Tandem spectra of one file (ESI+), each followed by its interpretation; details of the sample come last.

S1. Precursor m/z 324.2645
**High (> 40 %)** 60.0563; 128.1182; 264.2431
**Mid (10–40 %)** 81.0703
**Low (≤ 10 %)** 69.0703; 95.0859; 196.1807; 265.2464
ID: Low-mass fragments fit 128.1182 C6H14N3+, 81.0703 C6H9+, 69.0703 C5H9+. No formula scored well. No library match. Retention time: 3.9 min.

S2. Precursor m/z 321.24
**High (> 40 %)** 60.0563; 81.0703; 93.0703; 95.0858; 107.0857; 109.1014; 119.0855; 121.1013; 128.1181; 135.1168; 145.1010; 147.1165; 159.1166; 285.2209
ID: Low-mass fragments fit 128.1181 C6H14N3+, 119.0855 C9H11+, 109.1014 C8H13+, 107.0857 C8H11+, 95.0858 C7H11+, 93.0703 C7H9+, 81.0703 C6H9+. No formula scored well. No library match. Retention time: 3.8 min.

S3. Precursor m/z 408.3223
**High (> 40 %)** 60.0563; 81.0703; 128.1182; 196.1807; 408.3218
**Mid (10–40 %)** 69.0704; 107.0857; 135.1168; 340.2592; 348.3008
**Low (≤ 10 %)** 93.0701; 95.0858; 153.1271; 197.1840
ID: Low-mass fragments fit 128.1182 C6H14N3+, 107.0857 C8H11+, 95.0858 C7H11+, 93.0701 C7H9+, 81.0703 C6H9+, 69.0704 C5H9+. No formula scored well. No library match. Retention time: 3.9 min.

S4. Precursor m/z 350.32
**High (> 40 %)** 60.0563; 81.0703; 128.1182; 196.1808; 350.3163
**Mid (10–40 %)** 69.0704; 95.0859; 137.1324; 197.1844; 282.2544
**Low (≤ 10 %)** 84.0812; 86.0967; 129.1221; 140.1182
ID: Low-mass fragments fit 140.1182 C7H14N3+, 137.1324 C10H17+, 128.1182 C6H14N3+, 95.0859 C7H11+, 86.0967 C5H12N+, 84.0812 C5H10N+, 81.0703 C6H9+, 69.0704 C5H9+. No formula scored well. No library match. Retention time: 4.0 min.

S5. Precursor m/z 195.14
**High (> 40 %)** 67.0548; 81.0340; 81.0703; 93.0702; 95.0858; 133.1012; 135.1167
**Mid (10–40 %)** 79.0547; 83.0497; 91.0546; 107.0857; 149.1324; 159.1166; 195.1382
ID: Low-mass fragments fit 107.0857 C8H11+, 95.0858 C7H11+, 93.0702 C7H9+, 91.0546 C7H7+, 83.0497 C5H7O+, 81.0703 C6H9+, 81.0340 C5H5O+, 79.0547 C6H7+, 67.0548 C5H7+. No formula scored well. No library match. Retention time: 3.9 min.

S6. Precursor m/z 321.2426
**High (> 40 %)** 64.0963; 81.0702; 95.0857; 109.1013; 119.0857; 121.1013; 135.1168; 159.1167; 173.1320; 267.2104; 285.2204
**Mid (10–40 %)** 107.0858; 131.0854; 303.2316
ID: Low-mass fragments fit 173.1320 C13H17+, 159.1167 C12H15+, 131.0854 C10H11+, 119.0857 C9H11+, 109.1013 C8H13+, 107.0858 C8H11+, 95.0857 C7H11+, 81.0702 C6H9+. No formula scored well. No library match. Retention time: 4.0 min.

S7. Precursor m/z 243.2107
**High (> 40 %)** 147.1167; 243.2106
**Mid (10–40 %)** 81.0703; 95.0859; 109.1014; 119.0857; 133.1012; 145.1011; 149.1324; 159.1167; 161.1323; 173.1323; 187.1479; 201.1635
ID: Low-mass fragments fit 173.1323 C13H17+, 161.1323 C12H17+, 159.1167 C12H15+, 149.1324 C11H17+, 147.1167 C11H15+, 145.1011 C11H13+, 119.0857 C9H11+, 109.1014 C8H13+, 95.0859 C7H11+, 81.0703 C6H9+. No formula scored well. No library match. Retention time: 3.9 min.

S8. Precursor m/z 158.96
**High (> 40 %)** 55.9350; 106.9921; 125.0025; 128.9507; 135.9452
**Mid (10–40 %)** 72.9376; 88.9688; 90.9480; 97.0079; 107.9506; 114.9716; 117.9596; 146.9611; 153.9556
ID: Likely inorganic or metal-containing ion. (p = 0.80). Retention time: 3.8 min.

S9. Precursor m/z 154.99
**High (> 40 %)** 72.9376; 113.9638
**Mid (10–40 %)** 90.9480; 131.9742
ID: Likely inorganic or metal-containing ion. (p = 0.80). Retention time: 3.8 min.

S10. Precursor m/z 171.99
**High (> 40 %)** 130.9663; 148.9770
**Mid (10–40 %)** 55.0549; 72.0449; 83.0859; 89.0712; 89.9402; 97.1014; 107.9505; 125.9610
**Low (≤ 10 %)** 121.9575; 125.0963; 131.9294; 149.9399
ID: Likely inorganic or metal-containing ion. (p = 0.80). Retention time: 3.8 min.

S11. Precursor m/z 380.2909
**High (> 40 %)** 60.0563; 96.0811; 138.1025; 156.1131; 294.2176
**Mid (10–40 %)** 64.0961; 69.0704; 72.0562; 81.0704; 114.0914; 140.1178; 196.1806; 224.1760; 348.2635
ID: Low-mass fragments fit 156.1131 C7H14N3O+, 140.1178 C7H14N3+, 138.1025 C7H12N3+, 96.0811 C6H10N+, 81.0704 C6H9+, 69.0704 C5H9+. No formula scored well. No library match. Retention time: 3.9 min.

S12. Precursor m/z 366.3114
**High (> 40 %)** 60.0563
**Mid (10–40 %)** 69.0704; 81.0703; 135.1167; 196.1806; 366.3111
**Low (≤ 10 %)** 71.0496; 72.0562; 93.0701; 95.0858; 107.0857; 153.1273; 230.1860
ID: Low-mass fragments fit 107.0857 C8H11+, 95.0858 C7H11+, 93.0701 C7H9+, 81.0703 C6H9+, 71.0496 C4H7O+, 69.0704 C5H9+. No formula scored well. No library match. Retention time: 3.8 min.

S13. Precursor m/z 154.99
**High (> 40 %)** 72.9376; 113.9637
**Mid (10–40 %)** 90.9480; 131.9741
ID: Likely inorganic or metal-containing ion. (p = 0.80). Retention time: 3.9 min.

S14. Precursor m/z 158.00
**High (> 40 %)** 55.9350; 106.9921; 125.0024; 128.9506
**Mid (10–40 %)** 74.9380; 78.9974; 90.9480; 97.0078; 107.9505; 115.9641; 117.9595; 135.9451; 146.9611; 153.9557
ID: Likely inorganic or metal-containing ion. (p = 0.80). Retention time: 3.8 min.

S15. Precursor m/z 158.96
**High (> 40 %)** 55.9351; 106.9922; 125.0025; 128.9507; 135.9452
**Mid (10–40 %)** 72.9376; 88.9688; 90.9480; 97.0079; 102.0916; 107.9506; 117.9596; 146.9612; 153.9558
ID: Likely inorganic or metal-containing ion. (p = 0.80). Retention time: 4.0 min.

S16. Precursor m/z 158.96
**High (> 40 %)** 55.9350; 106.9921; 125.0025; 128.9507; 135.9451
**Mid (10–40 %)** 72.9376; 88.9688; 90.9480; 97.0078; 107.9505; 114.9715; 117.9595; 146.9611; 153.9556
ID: Likely inorganic or metal-containing ion. (p = 0.80). Retention time: 3.8 min.

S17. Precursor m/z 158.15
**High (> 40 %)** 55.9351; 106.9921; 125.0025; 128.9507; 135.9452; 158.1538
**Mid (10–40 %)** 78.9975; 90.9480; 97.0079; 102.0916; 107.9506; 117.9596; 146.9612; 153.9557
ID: No formula scored well. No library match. Retention time: 3.9 min.

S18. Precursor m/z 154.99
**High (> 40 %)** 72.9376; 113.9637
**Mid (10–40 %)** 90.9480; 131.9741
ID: Likely inorganic or metal-containing ion. (p = 0.80). Retention time: 4.0 min.

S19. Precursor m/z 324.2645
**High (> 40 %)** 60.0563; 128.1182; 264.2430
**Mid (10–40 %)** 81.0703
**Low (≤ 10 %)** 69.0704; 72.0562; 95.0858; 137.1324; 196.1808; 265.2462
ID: Low-mass fragments fit 137.1324 C10H17+, 128.1182 C6H14N3+, 95.0858 C7H11+, 81.0703 C6H9+, 69.0704 C5H9+. No formula scored well. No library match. Retention time: 4.0 min.

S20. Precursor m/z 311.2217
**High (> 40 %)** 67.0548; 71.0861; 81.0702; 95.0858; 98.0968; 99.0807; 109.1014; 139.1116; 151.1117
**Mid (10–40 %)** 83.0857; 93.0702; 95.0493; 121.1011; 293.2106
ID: Low-mass fragments fit 109.1014 C8H13+, 99.0807 C6H11O+, 98.0968 C6H12N+, 95.0858 C7H11+, 95.0493 C6H7O+, 93.0702 C7H9+, 83.0857 C6H11+, 81.0702 C6H9+, 71.0861 C5H11+, 67.0548 C5H7+. No formula scored well. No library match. Retention time: 3.9 min.

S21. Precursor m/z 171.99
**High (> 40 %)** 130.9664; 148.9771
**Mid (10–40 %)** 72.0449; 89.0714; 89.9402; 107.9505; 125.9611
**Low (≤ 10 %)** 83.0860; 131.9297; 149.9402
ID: Likely inorganic or metal-containing ion. (p = 0.80). Retention time: 3.9 min.

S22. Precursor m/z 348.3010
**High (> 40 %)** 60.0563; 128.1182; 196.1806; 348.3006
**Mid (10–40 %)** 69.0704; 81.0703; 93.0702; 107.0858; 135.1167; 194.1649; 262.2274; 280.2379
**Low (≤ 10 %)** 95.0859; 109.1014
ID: Low-mass fragments fit 128.1182 C6H14N3+, 109.1014 C8H13+, 107.0858 C8H11+, 95.0859 C7H11+, 93.0702 C7H9+, 81.0703 C6H9+, 69.0704 C5H9+. No formula scored well. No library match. Retention time: 4.0 min.

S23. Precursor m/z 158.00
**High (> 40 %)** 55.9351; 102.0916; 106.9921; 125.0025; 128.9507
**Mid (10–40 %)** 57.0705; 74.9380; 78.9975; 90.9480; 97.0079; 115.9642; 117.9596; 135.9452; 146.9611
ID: Likely inorganic or metal-containing ion. A better scan would help confirm this. (p = 0.78). Retention time: 3.9 min.

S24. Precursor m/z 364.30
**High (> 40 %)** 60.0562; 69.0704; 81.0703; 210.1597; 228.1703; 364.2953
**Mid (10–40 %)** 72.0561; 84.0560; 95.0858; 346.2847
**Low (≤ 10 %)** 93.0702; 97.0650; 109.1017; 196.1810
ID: Low-mass fragments fit 109.1017 C8H13+, 95.0858 C7H11+, 93.0702 C7H9+, 81.0703 C6H9+, 69.0704 C5H9+. No formula scored well. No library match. Retention time: 3.8 min.

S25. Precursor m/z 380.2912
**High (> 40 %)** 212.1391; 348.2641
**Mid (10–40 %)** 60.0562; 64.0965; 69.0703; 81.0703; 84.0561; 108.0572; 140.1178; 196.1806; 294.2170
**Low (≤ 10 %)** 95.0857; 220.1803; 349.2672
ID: Low-mass fragments fit 140.1178 C7H14N3+, 95.0857 C7H11+, 81.0703 C6H9+, 69.0703 C5H9+. No formula scored well. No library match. Retention time: 3.8 min.

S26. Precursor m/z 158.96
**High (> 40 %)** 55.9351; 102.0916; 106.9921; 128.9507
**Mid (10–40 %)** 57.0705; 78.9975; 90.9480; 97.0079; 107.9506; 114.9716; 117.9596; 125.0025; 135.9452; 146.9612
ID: Likely inorganic or metal-containing ion. (p = 0.80). Retention time: 3.9 min.

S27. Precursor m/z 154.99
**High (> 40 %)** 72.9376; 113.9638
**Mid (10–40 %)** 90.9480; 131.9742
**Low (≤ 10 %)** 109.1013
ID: Likely inorganic or metal-containing ion. (p = 0.80). Retention time: 3.8 min.

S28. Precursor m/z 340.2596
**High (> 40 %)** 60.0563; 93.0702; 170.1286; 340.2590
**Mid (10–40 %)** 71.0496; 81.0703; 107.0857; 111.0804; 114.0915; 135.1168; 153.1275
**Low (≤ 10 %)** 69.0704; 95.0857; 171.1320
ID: Low-mass fragments fit 170.1286 C8H16N3O+, 114.0915 C6H12NO+, 107.0857 C8H11+, 95.0857 C7H11+, 93.0702 C7H9+, 81.0703 C6H9+, 71.0496 C4H7O+, 69.0704 C5H9+. No formula scored well. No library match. Retention time: 3.8 min.

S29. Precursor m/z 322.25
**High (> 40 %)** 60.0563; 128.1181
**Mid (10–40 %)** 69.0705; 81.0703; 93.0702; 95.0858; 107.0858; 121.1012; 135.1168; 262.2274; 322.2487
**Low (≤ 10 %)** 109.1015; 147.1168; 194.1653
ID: Low-mass fragments fit 147.1168 C11H15+, 128.1181 C6H14N3+, 109.1015 C8H13+, 107.0858 C8H11+, 95.0858 C7H11+, 93.0702 C7H9+, 81.0703 C6H9+, 69.0705 C5H9+. No formula scored well. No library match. Retention time: 3.8 min.

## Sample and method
Species: Euphorbiaceae
Mass spectrometer: Q-Exactive Plus
Preparation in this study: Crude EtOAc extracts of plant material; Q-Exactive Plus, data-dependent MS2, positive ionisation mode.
Method: Q-Exactive Plus, ddMS2, positive mode
Material: plant crude extract
Extract: ethyl acetate
Setting: New Caledonia
Project: New Caledonian Euphorbiaceae part1
